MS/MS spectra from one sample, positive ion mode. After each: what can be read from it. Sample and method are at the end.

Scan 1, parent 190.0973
  peak 190.0961 I=100 (precursor)
  peak 104.0083 I=73
  peak 87.9770 I=41
  peak 107.0604 I=38 (C6H7N2+)
  peak 125.0709 I=36 (C6H9N2O+)
  peak 148.0869 I=16 (C8H10N3+)
  peak 84.0445 I=16 (C4H6NO+)
  peak 66.0342 I=10 (C4H4N+)
  peak 173.0827 I=10
  peak 172.0871 I=9 (C10H10N3+)
  peak 149.0706 I=9 (C8H9N2O+)
  peak 73.0286 I=8
  peak 149.0826 I=7
  peak 80.9480 I=6
  peak 148.9933 I=4
  peak 150.0553 I=4
  peak 123.9725 I=3
  peak 108.9045 I=3
  peak 121.9662 I=3
  peak 149.1076 I=3
Annotation: Tentative composition C10H12N3O+. RT 459 s.
Candidates for C10H11N3O [M+H]+, with the chance of each: Cc1cc(C)n2c(=O)cc(C)nc2n1 (in silico) (11%) | something else (89%)

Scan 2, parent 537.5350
  peak 282.2786 I=100 (C18H36NO+)
  peak 281.2948 I=33 (C18H37N2+)
  peak 299.3051 I=27 (C18H39N2O+)
  peak 283.2823 I=6
  peak 537.5364 I=6 (precursor)
Annotation: Tentatively N-[2-(hexadecanoylamino)ethyl]hexadecanamide, CCCCCCCCCCCCCCCC(=O)NCCNC(=O)CCCCCCCCCCCCCCC or a related isomer (C34H68N2O2, [M+H]+). Likely class: Fatty Acyls. RT 464 s.
Candidates for C34H68N2O2 [M+H]+, with the chance of each: N-[2-(hexadecanoylamino)ethyl]hexadecanamide, CCCCCCCCCCCCCCCC(=O)NCCNC(=O)CCCCCCCCCCCCCCC (68%) | something else (32%)

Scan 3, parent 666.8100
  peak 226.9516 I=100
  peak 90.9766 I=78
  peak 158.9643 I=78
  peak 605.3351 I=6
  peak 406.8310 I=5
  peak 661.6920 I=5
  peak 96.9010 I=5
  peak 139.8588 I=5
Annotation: Reads as inorganic or metal-containing ion. RT 462 s.

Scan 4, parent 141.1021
  peak 99.0917 I=100 (C5H11N2+)
  peak 141.1024 I=49 (precursor)
  peak 59.0608 I=49 (C2H7N2+)
  peak 82.0653 I=35 (C5H8N+)
  peak 58.0656 I=25 (C3H8N+)
  peak 116.9719 I=17
  peak 101.0710 I=16 (C4H9N2O+)
  peak 99.0553 I=15 (C4H7N2O+)
  peak 100.0758 I=11 (C5H10NO+)
  peak 118.9674 I=10
  peak 83.0493 I=9 (C5H7O+)
  peak 60.0449 I=6 (C2H6NO+)
  peak 85.0396 I=5 (C3H5N2O+)
  peak 98.0714 I=4
  peak 117.9801 I=4
  peak 56.0501 I=4 (C3H6N+)
  peak 113.1074 I=4 (C6H13N2+)
  peak 100.0946 I=4
  peak 74.0967 I=4 (C4H12N+)
Annotation: Ion C7H13N2O+, likely [M+H]+ of C7H12N2O; structure open. RT 466 s.

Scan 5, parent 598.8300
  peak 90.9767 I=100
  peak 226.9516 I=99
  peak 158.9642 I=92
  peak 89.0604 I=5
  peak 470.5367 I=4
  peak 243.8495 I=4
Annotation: Reads as inorganic or metal-containing ion. RT 462 s.

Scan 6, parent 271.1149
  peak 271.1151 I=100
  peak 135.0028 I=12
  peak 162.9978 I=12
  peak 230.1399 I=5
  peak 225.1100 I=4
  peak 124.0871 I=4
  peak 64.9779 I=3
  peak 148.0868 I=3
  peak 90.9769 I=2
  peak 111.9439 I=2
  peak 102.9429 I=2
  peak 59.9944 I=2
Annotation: Reads as inorganic or metal-containing ion. A better scan would help confirm this. RT 461 s.

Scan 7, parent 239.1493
  peak 89.0598 I=100 (C4H9O2+ (*CCOCCO))
  peak 133.0859 I=38 (C6H13O3+ (*CCOCCOCCO))
  peak 73.0287 I=26 (C3H5O2+)
  peak 90.9767 I=12
  peak 62.9820 I=11
  peak 195.1230 I=9 (C8H19O5+)
  peak 170.9631 I=9
  peak 87.0443 I=7 (C4H7O2+)
  peak 59.0608 I=6
  peak 107.8972 I=6
  peak 103.9708 I=6
  peak 79.8912 I=5
Annotation: Likely pentaethylene glycol, OCCOCCOCCOCCOCCO (C10H22O6, [M+H]+). RT 458 s.
Candidates for C10H22O6 [M+H]+, with the chance of each: pentaethylene glycol, OCCOCCOCCOCCOCCO (85%) | something else (15%)

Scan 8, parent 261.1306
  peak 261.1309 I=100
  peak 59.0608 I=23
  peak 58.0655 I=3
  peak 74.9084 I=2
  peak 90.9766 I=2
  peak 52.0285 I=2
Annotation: The ion is C10H22NaO6+. This ion alone may not settle the call. RT 461 s.

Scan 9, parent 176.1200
  peak 176.1183 I=100 (precursor)
  peak 135.0915 I=6 (C8H11N2+)
  peak 136.0993 I=5 (C8H12N2+•)
  peak 158.0718 I=4
  peak 159.0916 I=4 (C10H11N2+)
  peak 107.9665 I=3
  peak 118.0864 I=2
  peak 134.0714 I=2 (C7H8N3+)
  peak 161.0945 I=2 (C9H11N3+•)
  peak 136.0872 I=2 (C7H10N3+)
  peak 159.0665 I=2
  peak 137.0951 I=2
  peak 94.0650 I=2 (C6H8N+)
  peak 87.0441 I=2
  peak 149.1077 I=1 (C9H13N2+)
  peak 148.0870 I=1 (C8H10N3+)
  peak 150.8134 I=1
Annotation: Tentative composition C10H14N3+. RT 462 s.

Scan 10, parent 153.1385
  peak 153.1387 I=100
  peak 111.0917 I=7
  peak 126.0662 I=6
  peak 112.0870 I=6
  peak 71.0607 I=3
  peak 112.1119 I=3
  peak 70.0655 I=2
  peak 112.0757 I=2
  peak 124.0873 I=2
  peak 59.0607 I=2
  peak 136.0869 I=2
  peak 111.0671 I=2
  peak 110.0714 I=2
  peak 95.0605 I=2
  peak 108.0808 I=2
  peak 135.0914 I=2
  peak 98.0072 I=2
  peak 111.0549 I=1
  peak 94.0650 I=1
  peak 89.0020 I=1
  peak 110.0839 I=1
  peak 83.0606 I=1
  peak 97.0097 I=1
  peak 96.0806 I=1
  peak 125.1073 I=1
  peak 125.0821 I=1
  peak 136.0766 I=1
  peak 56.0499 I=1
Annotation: Tentative composition C9H17N2+. RT 467 s.

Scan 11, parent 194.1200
  peak 135.0442 I=100 (C8H7O2+)
  peak 58.0656 I=40 (C3H8N+)
  peak 89.0597 I=35
  peak 152.1178 I=25
  peak 135.0917 I=23
  peak 152.0817 I=21
  peak 136.0871 I=20
  peak 59.0610 I=18
  peak 153.1019 I=14
  peak 111.0917 I=13
  peak 135.1165 I=8 (C10H15+)
  peak 176.0818 I=8
  peak 124.0871 I=7
  peak 176.1186 I=7
  peak 136.0772 I=6
  peak 148.0863 I=6
  peak 153.0640 I=5
  peak 151.0983 I=5
  peak 177.1018 I=4
  peak 153.1131 I=4
  peak 152.1078 I=4 (C9H14NO+)
  peak 125.0821 I=4
Annotation: Ion C11H16NO2+, likely [M+H]+ of C11H15NO2; structure open. RT 457 s.

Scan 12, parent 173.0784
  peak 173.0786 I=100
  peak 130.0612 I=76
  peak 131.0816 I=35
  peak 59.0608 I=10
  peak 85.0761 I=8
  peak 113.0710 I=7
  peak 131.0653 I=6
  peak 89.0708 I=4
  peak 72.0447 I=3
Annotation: Fragments with one fitting formula: 131.0816 C5H11N2O2+, 113.0710 C5H9N2O+. RT 465 s.

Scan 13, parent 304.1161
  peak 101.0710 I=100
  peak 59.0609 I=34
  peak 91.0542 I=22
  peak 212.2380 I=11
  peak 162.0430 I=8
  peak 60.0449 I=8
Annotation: Fragments with one fitting formula: 101.0710 C4H9N2O+, 91.0542 C7H7+, 60.0449 C2H6NO+, 59.0609 C2H7N2+. Commonly read as 91.0542 (benzyl or tropylium), though other structures fit. RT 464 s.

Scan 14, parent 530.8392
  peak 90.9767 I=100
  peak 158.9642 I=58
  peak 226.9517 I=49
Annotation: Likely salt cluster ion: C5H9O12Cl2Na7K+. RT 467 s.

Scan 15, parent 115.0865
  peak 73.0763 I=100 (C3H9N2+)
  peak 59.0608 I=31 (C2H7N2+)
  peak 56.0500 I=31 (C3H6N+)
  peak 74.0603 I=13 (C3H8NO+)
  peak 115.0867 I=11 (precursor)
Annotation: Ion C5H11N2O+, likely [M+H]+ of C5H10N2O; structure open. RT 463 s.
Candidates for C5H10N2O [M+H]+, with the chance of each: N-(1-aminopropylidene)acetamide, CCC(N)=NC(C)=O (10%) | N-ethanimidoyl-N-methylacetamide, CC(=N)N(C)C(C)=O (5%) | something else (85%)

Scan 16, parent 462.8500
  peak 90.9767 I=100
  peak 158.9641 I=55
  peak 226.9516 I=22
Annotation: Likely salt cluster ion: C4H8O10Cl2Na6K+. RT 460 s.

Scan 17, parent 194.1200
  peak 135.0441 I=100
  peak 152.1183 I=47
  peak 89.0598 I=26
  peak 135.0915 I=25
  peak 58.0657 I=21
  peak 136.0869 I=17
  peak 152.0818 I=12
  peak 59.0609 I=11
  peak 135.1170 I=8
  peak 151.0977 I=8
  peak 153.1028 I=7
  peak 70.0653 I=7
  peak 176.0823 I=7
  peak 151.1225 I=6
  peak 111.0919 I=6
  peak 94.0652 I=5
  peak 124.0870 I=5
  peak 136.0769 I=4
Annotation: Fragments with one fitting formula: 89.0598 C4H9O2+, 58.0657 C3H8N+. Commonly read as 89.0598 (polyethylene glycol unit), though other structures fit. RT 468 s.

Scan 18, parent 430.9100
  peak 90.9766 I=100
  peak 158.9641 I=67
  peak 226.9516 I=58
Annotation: Reads as inorganic or metal-containing ion. RT 468 s.

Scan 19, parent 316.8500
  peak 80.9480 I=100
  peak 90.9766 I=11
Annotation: Reads as inorganic or metal-containing ion. RT 463 s.

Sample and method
MS platform: Q Exactive
Preparation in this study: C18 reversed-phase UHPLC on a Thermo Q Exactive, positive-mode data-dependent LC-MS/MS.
Material: standard mix
Method: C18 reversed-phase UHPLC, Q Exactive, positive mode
Run type: standard
Dataset: EMP 500 Metabolomics
Tags: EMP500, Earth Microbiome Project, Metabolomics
